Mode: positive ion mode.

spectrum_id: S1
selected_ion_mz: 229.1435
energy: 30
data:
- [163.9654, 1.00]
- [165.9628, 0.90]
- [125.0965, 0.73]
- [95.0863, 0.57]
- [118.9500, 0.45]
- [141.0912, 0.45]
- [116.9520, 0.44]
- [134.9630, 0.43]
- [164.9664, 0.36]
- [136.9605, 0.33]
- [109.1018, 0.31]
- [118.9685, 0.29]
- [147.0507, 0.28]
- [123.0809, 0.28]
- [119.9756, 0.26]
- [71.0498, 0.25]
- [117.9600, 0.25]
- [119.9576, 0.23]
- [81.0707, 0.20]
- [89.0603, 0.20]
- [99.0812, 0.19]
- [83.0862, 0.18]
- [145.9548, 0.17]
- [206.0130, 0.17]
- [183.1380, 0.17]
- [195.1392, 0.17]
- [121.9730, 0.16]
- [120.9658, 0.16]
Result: Tentative composition C12H21O4+. Much of the strong signal is not assigned to this ion. tR 2.6 min.

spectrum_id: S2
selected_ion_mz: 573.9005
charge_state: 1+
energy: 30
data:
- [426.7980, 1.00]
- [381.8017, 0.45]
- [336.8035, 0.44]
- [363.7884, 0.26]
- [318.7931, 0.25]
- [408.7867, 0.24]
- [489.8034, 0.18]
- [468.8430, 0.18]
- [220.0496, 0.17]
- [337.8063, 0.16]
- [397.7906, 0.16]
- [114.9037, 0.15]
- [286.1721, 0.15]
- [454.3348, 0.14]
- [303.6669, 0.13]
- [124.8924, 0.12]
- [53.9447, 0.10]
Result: Likely inorganic or metal-containing ion. tR 2.6 min.

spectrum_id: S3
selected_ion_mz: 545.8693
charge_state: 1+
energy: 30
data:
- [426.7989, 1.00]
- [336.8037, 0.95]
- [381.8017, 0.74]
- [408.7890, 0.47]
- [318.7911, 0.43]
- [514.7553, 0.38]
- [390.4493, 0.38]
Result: Likely inorganic or metal-containing ion. tR 2.6 min.

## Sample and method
Organism listed for the study: Reticulitermes speratus
Mass spectrometer: Q Exactive
This injection: organism: Reticulitermes speratus; tissue: King food; isolate: KF_MT548
